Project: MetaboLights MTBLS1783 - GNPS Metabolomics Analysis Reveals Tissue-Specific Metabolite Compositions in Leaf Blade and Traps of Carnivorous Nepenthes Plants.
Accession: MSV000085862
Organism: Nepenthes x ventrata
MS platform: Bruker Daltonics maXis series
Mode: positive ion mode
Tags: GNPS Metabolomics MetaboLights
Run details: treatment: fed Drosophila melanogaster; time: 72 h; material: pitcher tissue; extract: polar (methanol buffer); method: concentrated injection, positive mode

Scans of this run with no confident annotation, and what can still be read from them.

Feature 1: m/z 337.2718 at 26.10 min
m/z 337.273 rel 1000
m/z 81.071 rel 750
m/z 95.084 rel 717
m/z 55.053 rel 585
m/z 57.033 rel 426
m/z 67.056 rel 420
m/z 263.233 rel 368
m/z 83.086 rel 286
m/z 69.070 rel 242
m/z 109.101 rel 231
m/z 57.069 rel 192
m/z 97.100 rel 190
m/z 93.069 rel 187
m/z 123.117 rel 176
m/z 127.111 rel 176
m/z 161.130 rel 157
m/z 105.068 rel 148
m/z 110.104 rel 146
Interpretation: The ion is C21H37O3+. This scan alone may not settle the call.

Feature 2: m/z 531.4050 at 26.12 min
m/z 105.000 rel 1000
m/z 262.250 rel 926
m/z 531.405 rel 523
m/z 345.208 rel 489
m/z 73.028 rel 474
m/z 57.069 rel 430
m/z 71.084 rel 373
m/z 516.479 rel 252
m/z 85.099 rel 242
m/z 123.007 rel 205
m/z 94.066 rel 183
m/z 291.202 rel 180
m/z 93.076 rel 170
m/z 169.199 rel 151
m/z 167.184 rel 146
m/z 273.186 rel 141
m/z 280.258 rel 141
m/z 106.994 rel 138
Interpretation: [M+H]+ of C30H58O5S; a weak lead is CCCCCCCCCCCCOC(=O)CCSCCC(=O)OCCCCCCC(O)CCCCC or something close to it.

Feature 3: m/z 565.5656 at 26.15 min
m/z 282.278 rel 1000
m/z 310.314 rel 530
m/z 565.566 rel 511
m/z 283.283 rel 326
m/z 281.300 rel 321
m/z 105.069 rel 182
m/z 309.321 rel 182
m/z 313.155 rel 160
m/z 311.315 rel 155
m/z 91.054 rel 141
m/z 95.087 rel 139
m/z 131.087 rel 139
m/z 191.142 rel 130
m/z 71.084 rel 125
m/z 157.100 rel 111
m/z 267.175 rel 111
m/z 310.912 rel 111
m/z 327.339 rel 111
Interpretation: Tentative composition C36H73N2O2+. The call may need more than this one scan.

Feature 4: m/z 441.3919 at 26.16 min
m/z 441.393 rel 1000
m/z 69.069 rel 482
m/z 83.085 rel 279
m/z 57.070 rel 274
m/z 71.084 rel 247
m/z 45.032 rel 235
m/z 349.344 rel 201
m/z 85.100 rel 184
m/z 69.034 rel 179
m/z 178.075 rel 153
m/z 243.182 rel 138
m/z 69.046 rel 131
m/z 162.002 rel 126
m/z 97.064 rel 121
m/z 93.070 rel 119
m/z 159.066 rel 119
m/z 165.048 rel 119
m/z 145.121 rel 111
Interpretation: Tentative composition C27H53O4+.

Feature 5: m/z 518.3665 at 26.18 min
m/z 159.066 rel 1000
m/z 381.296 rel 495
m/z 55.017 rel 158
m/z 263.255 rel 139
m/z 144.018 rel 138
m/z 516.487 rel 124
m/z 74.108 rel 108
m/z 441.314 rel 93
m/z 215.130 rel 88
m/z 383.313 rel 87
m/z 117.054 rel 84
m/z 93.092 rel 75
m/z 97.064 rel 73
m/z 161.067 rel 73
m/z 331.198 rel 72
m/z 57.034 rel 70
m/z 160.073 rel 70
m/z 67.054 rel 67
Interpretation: Tentative composition C27H52NO8+. This scan alone may not settle the call.

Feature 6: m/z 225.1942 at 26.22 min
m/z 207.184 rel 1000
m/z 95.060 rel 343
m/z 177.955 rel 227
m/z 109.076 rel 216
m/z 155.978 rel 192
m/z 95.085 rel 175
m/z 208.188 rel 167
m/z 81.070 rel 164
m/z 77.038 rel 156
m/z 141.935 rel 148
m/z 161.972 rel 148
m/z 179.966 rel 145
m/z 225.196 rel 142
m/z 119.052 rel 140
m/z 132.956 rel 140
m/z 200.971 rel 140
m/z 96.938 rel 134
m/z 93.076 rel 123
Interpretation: Tentative composition C13H25N2O+. This scan alone may not settle the call. Much of the strong signal is not assigned to this ion.

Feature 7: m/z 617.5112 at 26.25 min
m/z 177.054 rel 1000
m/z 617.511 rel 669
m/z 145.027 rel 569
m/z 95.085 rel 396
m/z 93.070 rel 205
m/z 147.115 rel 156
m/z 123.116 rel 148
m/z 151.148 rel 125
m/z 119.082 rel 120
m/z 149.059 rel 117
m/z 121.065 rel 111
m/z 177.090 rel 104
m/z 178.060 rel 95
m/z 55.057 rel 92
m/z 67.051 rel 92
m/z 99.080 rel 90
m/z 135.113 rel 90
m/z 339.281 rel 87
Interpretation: Tentative composition C39H69O5+.
Assigned peaks: 617.511 C39H69O5+ precursor; 177.090 C11H13O2+; 177.054 C10H9O3+; 151.148 C11H19+; 149.059 C9H9O2+; 145.027 C9H5O2+; 123.116 C9H15+; 121.065 C8H9O+; 99.080 C6H11O+; 95.085 C7H11+; 93.070 C7H9+

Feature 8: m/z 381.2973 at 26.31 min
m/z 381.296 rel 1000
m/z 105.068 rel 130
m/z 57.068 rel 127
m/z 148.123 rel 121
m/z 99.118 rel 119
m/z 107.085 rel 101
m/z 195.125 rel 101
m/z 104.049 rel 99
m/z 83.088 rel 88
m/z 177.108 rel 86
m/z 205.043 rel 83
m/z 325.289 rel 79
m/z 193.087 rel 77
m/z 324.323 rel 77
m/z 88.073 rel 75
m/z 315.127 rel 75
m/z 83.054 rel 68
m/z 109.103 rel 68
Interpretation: The ion is C21H42NaO4+. This ion alone may not settle the call.

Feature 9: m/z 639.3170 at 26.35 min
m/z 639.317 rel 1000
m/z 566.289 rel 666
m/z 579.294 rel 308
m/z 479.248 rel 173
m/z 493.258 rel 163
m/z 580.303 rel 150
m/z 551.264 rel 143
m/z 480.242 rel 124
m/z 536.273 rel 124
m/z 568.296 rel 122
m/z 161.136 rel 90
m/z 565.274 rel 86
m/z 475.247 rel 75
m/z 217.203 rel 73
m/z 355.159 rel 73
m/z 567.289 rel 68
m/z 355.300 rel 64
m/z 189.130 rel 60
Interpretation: Tentative composition C37H43N4O6+. Class: Tetrapyrroles and derivatives.
Assigned peaks: 639.317 C37H43N4O6+ precursor; 579.294 C35H39N4O4+ (C2H4O2 lost); 566.289 C36H40NO5+ (CH3N3O lost); 551.264 C33H35N4O4+ (C4H8O2 lost); 536.273 C30H38N3O6+; 493.258 C31H33N4O2+; 480.242 C34H30N3+; 479.248 C35H31N2+; 355.159 C15H23N4O6+
Candidates for C37H42N4O6 [M+H]+, with the chance of each: 0.15 C=Cc1c(C)c2cc3nc(c(CC(=O)OC)c4nc(cc5[nH]c(cc1[nH]2)c(C)c5CC)C(C)=C4C(=O)OC)C(CCC(=O)OC)C3C; 0.03 C=CCOC(=O)CCc1c(C=c2[nH]c3c(c2CCC(=O)OC)CCC2=C(CC)C(=O)N=C2C=3)[nH]c(C=C2NC(=O)C(C)C2=CC)c1C; 0.82 none of these

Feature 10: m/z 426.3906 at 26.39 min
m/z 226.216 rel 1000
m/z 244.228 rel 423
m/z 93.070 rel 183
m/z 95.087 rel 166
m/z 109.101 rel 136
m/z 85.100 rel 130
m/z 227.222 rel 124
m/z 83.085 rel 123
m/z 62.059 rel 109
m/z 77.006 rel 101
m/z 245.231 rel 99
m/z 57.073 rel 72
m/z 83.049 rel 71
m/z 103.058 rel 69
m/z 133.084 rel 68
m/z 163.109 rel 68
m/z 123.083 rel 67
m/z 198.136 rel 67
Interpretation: Tentative composition C26H52NO3+. This scan alone may not settle the call.
Assigned peaks: 226.216 C14H28NO+; 109.101 C8H13+; 93.070 C7H9+; 85.100 C6H13+; 83.085 C6H11+; 83.049 C5H7O+; 62.059 C2H8NO+

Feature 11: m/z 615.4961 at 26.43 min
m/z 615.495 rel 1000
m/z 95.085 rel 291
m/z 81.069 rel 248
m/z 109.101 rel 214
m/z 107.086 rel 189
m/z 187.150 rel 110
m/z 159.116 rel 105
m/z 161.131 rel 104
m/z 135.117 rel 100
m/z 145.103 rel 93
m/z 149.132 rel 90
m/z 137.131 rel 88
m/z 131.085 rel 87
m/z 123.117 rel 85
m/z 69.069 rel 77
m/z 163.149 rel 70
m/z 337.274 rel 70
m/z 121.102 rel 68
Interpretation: C39H67O5+; most likely C39H66O5 as [M+H]+. No structure assigned. Class: Glycerolipids.
Assigned peaks: 337.274 C21H37O3+; 163.149 C12H19+; 161.131 C12H17+; 159.116 C12H15+; 149.132 C11H17+; 137.131 C10H17+; 135.117 C10H15+; 131.085 C10H11+; 123.117 C9H15+; 109.101 C8H13+; 107.086 C8H11+; 95.085 C7H11+; 81.069 C6H9+; 69.069 C5H9+

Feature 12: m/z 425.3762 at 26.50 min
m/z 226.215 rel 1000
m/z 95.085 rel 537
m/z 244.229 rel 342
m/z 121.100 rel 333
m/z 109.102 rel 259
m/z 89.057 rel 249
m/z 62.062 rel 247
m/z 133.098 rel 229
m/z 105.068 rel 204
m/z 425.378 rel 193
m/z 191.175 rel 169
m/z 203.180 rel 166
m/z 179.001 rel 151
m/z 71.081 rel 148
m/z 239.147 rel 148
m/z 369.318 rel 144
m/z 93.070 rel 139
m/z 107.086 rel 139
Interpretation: The ion is C30H49O+. This scan alone may not settle the call. Much of the strong signal is not assigned to this ion.

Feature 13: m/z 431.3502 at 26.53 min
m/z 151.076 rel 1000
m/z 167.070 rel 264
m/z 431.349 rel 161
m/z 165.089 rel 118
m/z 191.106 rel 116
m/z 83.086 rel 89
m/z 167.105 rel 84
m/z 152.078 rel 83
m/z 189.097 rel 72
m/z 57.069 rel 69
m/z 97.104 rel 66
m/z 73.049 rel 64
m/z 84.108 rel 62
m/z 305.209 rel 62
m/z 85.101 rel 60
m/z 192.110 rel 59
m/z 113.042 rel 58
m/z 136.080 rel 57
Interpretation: Tentative composition C28H47O3+.
Assigned peaks: 431.349 C28H47O3+ precursor; 305.209 C19H29O3+; 191.106 C12H15O2+; 167.105 C10H15O2+; 167.070 C9H11O3+; 151.076 C9H11O2+; 85.101 C6H13+; 83.086 C6H11+; 57.069 C4H9+

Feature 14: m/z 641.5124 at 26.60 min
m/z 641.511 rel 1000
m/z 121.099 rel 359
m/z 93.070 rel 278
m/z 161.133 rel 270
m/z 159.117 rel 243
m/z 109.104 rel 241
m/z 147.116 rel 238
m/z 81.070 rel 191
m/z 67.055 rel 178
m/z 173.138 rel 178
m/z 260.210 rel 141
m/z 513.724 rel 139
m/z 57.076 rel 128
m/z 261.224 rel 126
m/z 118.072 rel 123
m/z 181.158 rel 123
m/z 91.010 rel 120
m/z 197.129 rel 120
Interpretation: Tentative composition C41H69O5+. This scan alone may not settle the call.

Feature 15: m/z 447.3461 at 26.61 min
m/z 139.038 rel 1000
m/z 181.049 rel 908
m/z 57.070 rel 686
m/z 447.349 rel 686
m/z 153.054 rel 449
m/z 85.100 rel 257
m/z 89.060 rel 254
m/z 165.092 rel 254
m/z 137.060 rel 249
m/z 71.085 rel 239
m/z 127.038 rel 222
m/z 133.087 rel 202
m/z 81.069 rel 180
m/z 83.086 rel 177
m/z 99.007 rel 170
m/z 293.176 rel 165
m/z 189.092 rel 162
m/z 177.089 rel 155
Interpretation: Low-mass fragments fit 137.060 C8H9O2+, 99.007 C4H3O3+, 89.060 C4H9O2+, 85.100 C6H13+, 83.086 C6H11+, 81.069 C6H9+, 71.085 C5H11+, 57.070 C4H9+.

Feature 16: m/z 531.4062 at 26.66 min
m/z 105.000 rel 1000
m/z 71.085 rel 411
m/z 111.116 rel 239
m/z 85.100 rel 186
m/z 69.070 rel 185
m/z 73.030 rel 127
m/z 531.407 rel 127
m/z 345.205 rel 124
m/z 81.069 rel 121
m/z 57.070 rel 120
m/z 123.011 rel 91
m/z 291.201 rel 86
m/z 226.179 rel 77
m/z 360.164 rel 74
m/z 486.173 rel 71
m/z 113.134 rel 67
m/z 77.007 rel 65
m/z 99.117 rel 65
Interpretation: Likely CCCCCCCCCCCCOC(=O)CCSCCC(=O)OCCCCCCC(O)CCCCC or a close isomer (C30H58O5S, [M+H]+).
Assigned peaks: 531.407 C30H59O5S+ precursor; 123.011 C3H7O3S+; 111.116 C8H15+; 105.000 C3H5O2S+; 99.117 C7H15+; 85.100 C6H13+; 81.069 C6H9+; 71.085 C5H11+; 69.070 C5H9+; 57.070 C4H9+
Candidates for C30H58O5S [M+H]+, with the chance of each: 0.30 Didodecyl 3,3'-sulphinylbispropionate, CCCCCCCCCCCCOC(=O)CC[S+]([O-])CCC(=O)OCCCCCCCCCCCC; 0.09 CCCCCCCCCCCCOC(=O)CCSCCC(=O)OCCCCCCC(O)CCCCC; 0.06 CCCCCCCCCCCCOC(=O)CCSCCC(=O)OCCCCCCCCCCCCO (in silico); 0.04 CCCCCCCCCCCCOC(=O)CCSCC(O)C(=O)OCCCCCCCCCCCC; 0.51 none of these

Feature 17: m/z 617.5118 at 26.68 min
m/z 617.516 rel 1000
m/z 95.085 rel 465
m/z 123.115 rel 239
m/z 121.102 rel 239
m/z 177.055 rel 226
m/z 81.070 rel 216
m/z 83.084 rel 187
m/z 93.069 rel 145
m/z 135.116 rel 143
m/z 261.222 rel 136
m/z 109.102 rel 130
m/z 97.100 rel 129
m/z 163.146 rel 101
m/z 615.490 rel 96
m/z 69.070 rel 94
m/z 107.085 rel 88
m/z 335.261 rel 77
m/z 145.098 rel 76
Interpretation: Tentative composition C39H69O5+.
Assigned peaks: 617.516 C39H69O5+ precursor; 177.055 C10H9O3+; 135.116 C10H15+; 121.102 C9H13+; 109.102 C8H13+; 107.085 C8H11+; 97.100 C7H13+; 95.085 C7H11+; 93.069 C7H9+; 83.084 C6H11+; 81.070 C6H9+; 69.070 C5H9+

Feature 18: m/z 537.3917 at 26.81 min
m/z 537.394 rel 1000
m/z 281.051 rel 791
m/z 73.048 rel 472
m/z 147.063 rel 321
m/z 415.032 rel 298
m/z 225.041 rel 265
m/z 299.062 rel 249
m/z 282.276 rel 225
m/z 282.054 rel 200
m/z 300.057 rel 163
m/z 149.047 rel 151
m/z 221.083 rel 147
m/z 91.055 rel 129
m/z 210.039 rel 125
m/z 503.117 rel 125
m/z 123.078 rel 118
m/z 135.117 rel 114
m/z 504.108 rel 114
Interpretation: Low-mass fragments fit 135.117 C10H15+, 91.055 C7H7+.

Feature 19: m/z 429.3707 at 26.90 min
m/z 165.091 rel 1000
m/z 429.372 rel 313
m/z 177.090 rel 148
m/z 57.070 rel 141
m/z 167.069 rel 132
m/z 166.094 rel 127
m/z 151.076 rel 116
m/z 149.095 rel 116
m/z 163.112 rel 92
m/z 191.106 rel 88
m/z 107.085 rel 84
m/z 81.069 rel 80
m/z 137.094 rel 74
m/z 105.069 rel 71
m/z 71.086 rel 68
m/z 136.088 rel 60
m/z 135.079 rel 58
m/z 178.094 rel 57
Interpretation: Tentative composition C29H49O2+.
Assigned peaks: 429.372 C29H49O2+ precursor; 191.106 C12H15O2+; 177.090 C11H13O2+; 165.091 C10H13O2+; 149.095 C10H13O+; 107.085 C8H11+; 105.069 C8H9+; 81.069 C6H9+; 71.086 C5H11+; 57.070 C4H9+
Candidates for C29H48O2 [M+H]+, with the chance of each: 0.30 C=C(C)CCCC(C)CCCC(C)CCCC1(C)CCc2c(C)c(O)c(C)c(C)c2O1; 0.04 C=C(C)C(CCC(C)CCCC(C)C)CCC1(C)CCc2c(C)c(O)c(C)c(C)c2O1; 0.03 Cc1c(C)c2c(c(C)c1O)CCC(C)(CCCC(C)CCCC(C)CCC1CC1C)O2; 0.63 none of these

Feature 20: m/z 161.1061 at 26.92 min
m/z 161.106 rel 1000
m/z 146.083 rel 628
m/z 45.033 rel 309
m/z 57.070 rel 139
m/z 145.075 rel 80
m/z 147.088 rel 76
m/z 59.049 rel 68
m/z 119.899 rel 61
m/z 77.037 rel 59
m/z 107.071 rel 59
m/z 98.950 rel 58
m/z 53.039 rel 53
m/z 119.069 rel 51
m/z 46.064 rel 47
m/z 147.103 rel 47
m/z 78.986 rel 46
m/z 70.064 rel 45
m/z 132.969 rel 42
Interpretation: Tentative composition C10H13N2+.
Assigned peaks: 161.106 C10H13N2+ precursor; 146.083 C9H10N2+•; 145.075 C9H9N2+ (CH4 lost); 70.064 C4H8N+ (C6H5N lost); 57.070 C4H9+; 53.039 C4H5+

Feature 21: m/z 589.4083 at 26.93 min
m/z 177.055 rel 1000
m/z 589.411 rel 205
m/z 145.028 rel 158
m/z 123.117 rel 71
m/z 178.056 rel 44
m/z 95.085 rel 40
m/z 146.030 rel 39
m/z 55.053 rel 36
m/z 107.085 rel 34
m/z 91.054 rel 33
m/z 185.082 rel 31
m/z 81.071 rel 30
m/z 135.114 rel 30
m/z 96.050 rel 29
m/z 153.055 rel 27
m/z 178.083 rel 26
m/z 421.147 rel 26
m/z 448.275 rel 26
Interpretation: Tentative composition C35H57O7+.
Assigned peaks: 589.411 C35H57O7+ precursor; 177.055 C10H9O3+; 145.028 C9H5O2+; 123.117 C9H15+

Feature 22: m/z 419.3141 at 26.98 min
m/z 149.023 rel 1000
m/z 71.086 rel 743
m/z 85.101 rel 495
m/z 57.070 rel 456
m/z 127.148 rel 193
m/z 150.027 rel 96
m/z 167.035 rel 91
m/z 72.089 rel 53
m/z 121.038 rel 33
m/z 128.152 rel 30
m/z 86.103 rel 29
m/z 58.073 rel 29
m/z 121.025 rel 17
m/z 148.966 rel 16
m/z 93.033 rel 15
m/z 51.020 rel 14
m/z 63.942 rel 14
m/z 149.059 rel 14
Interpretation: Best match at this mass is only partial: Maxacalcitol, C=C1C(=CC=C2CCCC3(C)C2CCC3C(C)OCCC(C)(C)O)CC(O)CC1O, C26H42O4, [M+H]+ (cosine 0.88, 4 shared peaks). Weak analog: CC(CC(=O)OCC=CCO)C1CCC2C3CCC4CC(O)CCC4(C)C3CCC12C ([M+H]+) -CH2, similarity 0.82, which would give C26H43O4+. Tentative formulas, best first: C26H43O4+ (63% of fragment height). The first would be C26H42O4 as [M+H]+. Under C26H43O4+: fragments: 149.023 C8H5O3+, 127.148 C9H19+, 85.101 C6H13+, 71.086 C5H11+, 57.070 C4H9+.

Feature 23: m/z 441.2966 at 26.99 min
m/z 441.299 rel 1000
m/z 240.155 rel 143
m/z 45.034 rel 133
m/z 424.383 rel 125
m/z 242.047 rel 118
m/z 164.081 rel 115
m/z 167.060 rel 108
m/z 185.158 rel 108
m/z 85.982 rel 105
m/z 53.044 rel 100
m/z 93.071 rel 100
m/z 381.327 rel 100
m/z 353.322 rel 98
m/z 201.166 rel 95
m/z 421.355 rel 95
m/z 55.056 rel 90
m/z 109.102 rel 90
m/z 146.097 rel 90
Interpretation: Tentative composition C26H42NaO4+. This scan alone may not settle the call.

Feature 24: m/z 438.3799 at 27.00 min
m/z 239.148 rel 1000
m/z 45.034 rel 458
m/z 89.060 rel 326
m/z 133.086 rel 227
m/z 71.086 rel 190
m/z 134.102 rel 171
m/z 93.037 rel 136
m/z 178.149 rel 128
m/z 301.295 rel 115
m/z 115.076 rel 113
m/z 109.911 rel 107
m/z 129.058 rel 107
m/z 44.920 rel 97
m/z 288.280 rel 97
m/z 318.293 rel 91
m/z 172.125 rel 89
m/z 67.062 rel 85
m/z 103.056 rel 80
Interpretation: Tentative composition C23H52NO6+. This scan alone may not settle the call.
Assigned peaks: 239.148 C10H23O6+; 115.076 C6H11O2+; 71.086 C5H11+; 45.034 C2H5O+
Candidates for C23H48O6 [M+NH4]+, with the chance of each: 0.24 2-[2-[2-[2-(2-tridecoxyethoxy)ethoxy]ethoxy]ethoxy]ethanol, CCCCCCCCCCCCCOCCOCCOCCOCCOCCO; 0.04 CCCCCCCCCC(CCC)OCCOCCOCCOCCOCCO; 0.72 none of these

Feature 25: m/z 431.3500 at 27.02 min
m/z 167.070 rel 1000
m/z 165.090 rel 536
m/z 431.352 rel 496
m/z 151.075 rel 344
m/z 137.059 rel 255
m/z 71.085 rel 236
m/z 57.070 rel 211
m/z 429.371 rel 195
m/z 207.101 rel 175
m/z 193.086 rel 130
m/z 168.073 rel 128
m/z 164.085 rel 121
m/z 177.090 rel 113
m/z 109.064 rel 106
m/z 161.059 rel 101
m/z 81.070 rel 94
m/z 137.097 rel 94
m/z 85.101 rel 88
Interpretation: Tentative composition C28H47O3+.
Assigned peaks: 431.352 C28H47O3+ precursor; 207.101 C12H15O3+; 193.086 C11H13O3+; 177.090 C11H13O2+; 167.070 C9H11O3+; 165.090 C10H13O2+; 161.059 C10H9O2+; 151.075 C9H11O2+; 137.059 C8H9O2+; 109.064 C7H9O+; 85.101 C6H13+; 81.070 C6H9+; 71.085 C5H11+; 57.070 C4H9+
Candidates for C28H46O3 [M+H]+, with the chance of each: 0.09 CC(=CCC1=C(O)C(C)=C(C)C(=O)C1=O)CCCC(C)CCCC(C)CCCC(C)C; 0.07 CC1=C(C)C2=C(CCC(C)(CCCC(C)CCCC(C)CCCC(C)C)O2)C(=O)C1=O; 0.04 COC1=C(CC=C(C)CCCC(C)CCCC(C)CCCC(C)C)C(=O)C(C)=CC1=O; 0.03 Cc1c(O)cc2c(c1C)OC(C)(CCCC(C)CCCC(C)CCCC(C)C)CC2=O; 0.77 none of these
